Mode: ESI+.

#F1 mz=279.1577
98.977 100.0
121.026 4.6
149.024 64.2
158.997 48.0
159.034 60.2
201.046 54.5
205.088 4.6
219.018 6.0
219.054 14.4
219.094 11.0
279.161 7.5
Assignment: Reads as calcium adduct ion (CaC10H27N2O4+). RT = 5.3 min

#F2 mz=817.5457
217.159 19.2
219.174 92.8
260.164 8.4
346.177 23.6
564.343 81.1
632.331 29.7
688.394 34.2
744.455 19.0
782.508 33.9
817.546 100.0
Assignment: C48H73N4O7+; most likely C48H69N3O7 as [M+NH4]+. No structure assigned. Likely class: Benzene and substituted derivatives. RT = 5.2 min.
Annotated peaks: 817.546: C48H73N4O7+ (precursor) | 782.508: C48H68N3O6+ (loss of H2O + NH3) | 744.455: C44H62N3O7+ (loss of C4H11N) | 688.394: C40H54N3O7+ | 632.331: C36H46N3O7+ | 564.343: C33H46N3O5+ | 346.177: C18H24N3O4+ | 260.164: C16H22NO2+ | 219.174: C15H23O+ | 217.159: C15H21O+
Possible structures for C48H69N3O7 [M+NH4]+ (probability): CC(C)(C)c1cc(Cn2c(=O)n(Cc3cc(C(C)(C)C)c(O)c(C(C)(C)C)c3)c(=O)n(C(O)c3cc(C(C)(C)C)c(O)c(C(C)(C)C)c3)c2=O)cc(C(C)(C)C)c1O (in silico) 12% | CC(C)(C)c1cc(Cn2c(=O)n(Cc3cc(C(C)(C)C)c(O)c(C(C)(C)C)c3)c(=O)n(Cc3cc(C(C)(C)C)c(O)c(C(C)(C)CO)c3)c2=O)cc(C(C)(C)C)c1O (in silico) 4% | not listed 84%

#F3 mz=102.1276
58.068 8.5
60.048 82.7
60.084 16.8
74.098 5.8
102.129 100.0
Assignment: Best ion formula, uncertain: C6H16N+. RT = 5.0 min

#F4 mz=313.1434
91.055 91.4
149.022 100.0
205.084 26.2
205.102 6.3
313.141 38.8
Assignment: Composition C19H21O4+; not identified further. A better scan would help confirm this. RT = 5.1 min

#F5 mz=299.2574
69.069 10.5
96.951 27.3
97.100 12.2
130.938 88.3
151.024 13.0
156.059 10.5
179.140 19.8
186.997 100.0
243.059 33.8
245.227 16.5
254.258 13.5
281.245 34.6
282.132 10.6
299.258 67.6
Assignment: Composition C18H35O3+; not identified further. A better scan would help confirm this. Much of the strong signal is not assigned to this ion. RT = 1.1 min

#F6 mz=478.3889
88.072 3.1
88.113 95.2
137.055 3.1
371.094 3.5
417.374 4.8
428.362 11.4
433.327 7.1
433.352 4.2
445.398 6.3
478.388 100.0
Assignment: Composition C29H52NO4+; not identified further. A better scan would help confirm this. RT = 5.0 min

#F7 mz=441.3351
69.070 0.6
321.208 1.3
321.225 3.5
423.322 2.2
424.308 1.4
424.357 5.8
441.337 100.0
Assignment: Best ion formula, uncertain: C29H45O3+. RT = 4.0 min

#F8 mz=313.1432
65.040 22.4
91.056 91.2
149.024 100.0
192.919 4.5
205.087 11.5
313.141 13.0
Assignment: Composition C19H21O4+; not identified further. A better scan would help confirm this. RT = 3.0 min

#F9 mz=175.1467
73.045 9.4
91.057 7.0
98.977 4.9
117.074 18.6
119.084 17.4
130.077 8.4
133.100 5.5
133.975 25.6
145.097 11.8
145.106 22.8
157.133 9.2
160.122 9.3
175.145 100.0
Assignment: Mass differences fit C3H6 to 133.100, C4H8 to 119.084. Formula: undetermined. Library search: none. RT = 8.7 min

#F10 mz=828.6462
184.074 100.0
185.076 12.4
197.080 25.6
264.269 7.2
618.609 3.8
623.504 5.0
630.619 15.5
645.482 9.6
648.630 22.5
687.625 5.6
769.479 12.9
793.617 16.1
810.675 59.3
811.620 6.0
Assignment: Best ion formula, uncertain: C47H91NO8P+. RT = 8.2 min.
Annotated peaks: 811.620: C47H88O8P+ (loss of NH3) | 793.617: C47H86O7P+ (loss of H2O + NH3) | 648.630: C42H82NO3+ | 630.619: C42H80NO2+ | 623.504: C34H72O7P+ | 264.269: C18H34N+ | 197.080: C10H13O4+ | 184.074: C5H15NO4P+

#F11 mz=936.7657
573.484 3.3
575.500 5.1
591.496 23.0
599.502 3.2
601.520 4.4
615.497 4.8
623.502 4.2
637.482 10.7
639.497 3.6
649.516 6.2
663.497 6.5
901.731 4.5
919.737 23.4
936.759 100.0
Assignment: Mass differences fit H2O + NH3 to 901.731. Formula: undetermined. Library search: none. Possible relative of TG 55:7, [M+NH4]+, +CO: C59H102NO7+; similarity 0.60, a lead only. RT = 9.2 min

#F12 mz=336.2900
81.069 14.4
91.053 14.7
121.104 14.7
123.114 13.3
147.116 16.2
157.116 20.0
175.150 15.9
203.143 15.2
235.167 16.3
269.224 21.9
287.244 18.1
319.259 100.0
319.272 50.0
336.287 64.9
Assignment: Best ion formula, uncertain: C21H38NO2+. RT = 4.0 min

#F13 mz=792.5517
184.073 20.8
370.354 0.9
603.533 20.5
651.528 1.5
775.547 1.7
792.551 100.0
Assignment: Best ion formula, uncertain: C45H79NO8P+. Likely class: Glycerophospholipids. RT = 6.0 min.
Annotated peaks: 792.551: C45H79NO8P+ (precursor) | 603.533: C39H71O4+ | 184.073: C5H15NO4P+

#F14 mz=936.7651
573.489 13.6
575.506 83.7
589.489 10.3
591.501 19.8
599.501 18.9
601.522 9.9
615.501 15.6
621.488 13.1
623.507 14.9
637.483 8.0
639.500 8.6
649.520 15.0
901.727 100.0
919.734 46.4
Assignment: Best ion formula, uncertain: C59H102NO7+. RT = 9.0 min.
Annotated peaks: 919.734: C59H99O7+ (loss of NH3) | 901.727: C59H97O6+ (loss of H2O + NH3) | 649.520: C43H69O4+ | 639.500: C41H67O5+ | 637.483: C41H65O5+ | 623.507: C41H67O4+ | 621.488: C41H65O4+ | 615.501: C39H67O5+ | 601.522: C39H69O4+ | 599.501: C39H67O4+ | 591.501: C37H67O5+ | 575.506: C37H67O4+ | 573.489: C37H65O4+

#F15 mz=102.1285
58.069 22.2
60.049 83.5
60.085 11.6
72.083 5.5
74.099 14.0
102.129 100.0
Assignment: Best ion formula, uncertain: C6H16N+. Much of the strong signal is not assigned to this ion. RT = 8.6 min

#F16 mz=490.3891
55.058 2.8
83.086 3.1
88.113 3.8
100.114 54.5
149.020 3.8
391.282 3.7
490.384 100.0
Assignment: Small ions: 88.113 C5H14N+, 83.086 C6H11+. Formula: undetermined. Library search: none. RT = 3.7 min

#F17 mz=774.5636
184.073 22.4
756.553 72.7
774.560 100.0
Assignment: A weak lead: PC 34:2;O, C42H80NO9P, [M+H]+. A better scan would help confirm this. RT = 4.5 min.
Annotated peaks: 774.560: C42H81NO9P+ (precursor) | 756.553: C42H79NO8P+ (loss of H2O) | 184.073: C5H15NO4P+

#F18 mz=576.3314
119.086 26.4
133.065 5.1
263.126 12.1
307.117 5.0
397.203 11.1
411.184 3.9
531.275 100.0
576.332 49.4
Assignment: Mass differences fit C2H7N to 531.275. Small ions: 119.086 C9H11+. Formula: undetermined. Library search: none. RT = 3.0 min

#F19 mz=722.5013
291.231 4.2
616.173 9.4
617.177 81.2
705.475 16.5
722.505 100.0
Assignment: C37H72NO12+; most likely C37H68O12 as [M+NH4]+. No structure assigned. RT = 1.2 min

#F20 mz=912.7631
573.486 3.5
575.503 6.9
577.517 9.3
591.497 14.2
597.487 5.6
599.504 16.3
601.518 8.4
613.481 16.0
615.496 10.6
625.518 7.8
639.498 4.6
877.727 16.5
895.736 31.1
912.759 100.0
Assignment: Mass differences fit NH3 to 895.736, H2O + NH3 to 877.727. Formula: undetermined. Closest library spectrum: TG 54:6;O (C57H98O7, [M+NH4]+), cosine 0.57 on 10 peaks; too weak to name it. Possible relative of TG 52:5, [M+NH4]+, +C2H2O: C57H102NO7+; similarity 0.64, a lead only. RT = 9.3 min

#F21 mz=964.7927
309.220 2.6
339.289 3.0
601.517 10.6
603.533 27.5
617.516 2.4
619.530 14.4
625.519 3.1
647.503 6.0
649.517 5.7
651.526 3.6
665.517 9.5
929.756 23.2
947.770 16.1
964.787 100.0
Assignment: Mass differences fit NH3 to 947.770, H2O + NH3 to 929.756. Formula: undetermined. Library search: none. RT = 9.4 min

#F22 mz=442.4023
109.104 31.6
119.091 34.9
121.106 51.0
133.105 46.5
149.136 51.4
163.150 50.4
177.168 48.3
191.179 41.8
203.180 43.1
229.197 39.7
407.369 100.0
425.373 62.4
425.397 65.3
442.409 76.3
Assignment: Best ion formula, uncertain: C30H52NO+. RT = 7.2 min

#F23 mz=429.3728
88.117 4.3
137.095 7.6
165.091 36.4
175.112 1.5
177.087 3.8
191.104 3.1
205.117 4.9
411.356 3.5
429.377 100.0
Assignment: Candidate ion formulas, none certain: C29H49O2+, score 0.16. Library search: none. RT = 5.0 min

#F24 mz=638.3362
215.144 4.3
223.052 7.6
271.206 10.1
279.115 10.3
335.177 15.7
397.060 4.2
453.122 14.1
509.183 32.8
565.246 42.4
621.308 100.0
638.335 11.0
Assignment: Best ion formula, uncertain: C33H54NO7P2+. RT = 4.7 min.
Annotated peaks: 638.335: C33H54NO7P2+ (precursor) | 621.308: C33H51O7P2+ (loss of NH3) | 565.246: C29H43O7P2+ (loss of C4H11N) | 509.183: C25H35O7P2+ | 453.122: C21H27O7P2+ | 397.060: C17H19O7P2+ | 279.115: C15H20O3P+ | 271.206: C19H27O+ | 223.052: C11H12O3P+ | 215.144: C15H19O+
Possible structures for C33H50O7P2 [M+NH4]+ (probability): CC(C)(C)c1ccc(OP2OCC3(CO2)COP(=O)(Oc2ccc(C(C)(C)C)cc2C(C)(C)C)OC3)c(C(C)(C)C)c1 39% | not listed 61%

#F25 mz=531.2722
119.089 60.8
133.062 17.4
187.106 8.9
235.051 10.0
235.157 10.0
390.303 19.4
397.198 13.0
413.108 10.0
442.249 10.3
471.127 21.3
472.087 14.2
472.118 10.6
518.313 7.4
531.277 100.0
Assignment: Best ion formula, uncertain: C33H39O6+. Another ion of the same compound would help confirm this. RT = 1.9 min

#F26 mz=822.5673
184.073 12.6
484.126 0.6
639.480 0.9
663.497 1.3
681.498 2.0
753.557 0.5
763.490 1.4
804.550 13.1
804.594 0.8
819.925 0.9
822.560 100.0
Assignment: Probably PC 38:6;O, C46H80NO9P, as [M+H]+. RT = 4.3 min.
Annotated peaks: 822.560: C46H81NO9P+ (precursor) | 804.550: C46H79NO8P+ (loss of H2O) | 763.490: C43H72O9P+ (loss of C3H9N) | 184.073: C5H15NO4P+

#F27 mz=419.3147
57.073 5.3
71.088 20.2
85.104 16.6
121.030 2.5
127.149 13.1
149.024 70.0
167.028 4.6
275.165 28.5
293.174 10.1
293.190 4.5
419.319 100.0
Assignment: Likely Diisononyl phthalate, CC(C)CCCCCCOC(=O)c1ccccc1C(=O)OCCCCCCC(C)C or a close isomer (C26H42O4, [M+H]+). RT = 4.7 min.
Annotated peaks: 419.319: C26H43O4+ (precursor) | 293.174: C17H25O4+ | 275.165: C17H23O3+ | 149.024: C8H5O3+ | 127.149: C9H19+
Possible structures for C26H42O4 [M+H]+ (probability): Diisononyl phthalate, CC(C)CCCCCCOC(=O)c1ccccc1C(=O)OCCCCCCC(C)C 76% | Bis(3,5,5-trimethylhexyl) phthalate, CC(CCOC(=O)c1ccccc1C(=O)OCCC(C)CC(C)(C)C)CC(C)(C)C 8% | not listed 16%

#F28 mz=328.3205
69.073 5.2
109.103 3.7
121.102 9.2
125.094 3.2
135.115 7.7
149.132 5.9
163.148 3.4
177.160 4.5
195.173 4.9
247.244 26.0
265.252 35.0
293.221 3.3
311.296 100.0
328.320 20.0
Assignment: Probably FA 18:1 ethyl ester, C20H38O2, as [M+NH4]+. RT = 5.4 min.
Annotated peaks: 328.320: C20H42NO2+ (precursor) | 311.296: C20H39O2+ (loss of NH3) | 265.252: C18H33O+ (loss of C2H9NO) | 247.244: C18H31+ (loss of C2H11NO2) | 149.132: C11H17+ | 121.102: C9H13+

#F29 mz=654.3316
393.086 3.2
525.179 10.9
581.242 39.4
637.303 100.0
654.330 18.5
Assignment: [M+NH4]+ of C33H50O8P2; best candidate, uncertain: CC(C)(C)c1ccc(OP2(=O)OCC3(CO2)COP(=O)(Oc2ccc(C(C)(C)C)cc2C(C)(C)C)OC3)c(C(C)(C)C)c1. RT = 2.7 min.
Annotated peaks: 654.330: C33H54NO8P2+ (precursor) | 637.303: C33H51O8P2+ (loss of NH3) | 581.242: C29H43O8P2+ (loss of C4H11N) | 525.179: C25H35O8P2+
Possible structures for C33H50O8P2 [M+NH4]+ (probability): CC(C)(C)c1ccc(OP2(=O)OCC3(CO2)COP(=O)(Oc2ccc(C(C)(C)C)cc2C(C)(C)C)OC3)c(C(C)(C)C)c1 63% | not listed 37%

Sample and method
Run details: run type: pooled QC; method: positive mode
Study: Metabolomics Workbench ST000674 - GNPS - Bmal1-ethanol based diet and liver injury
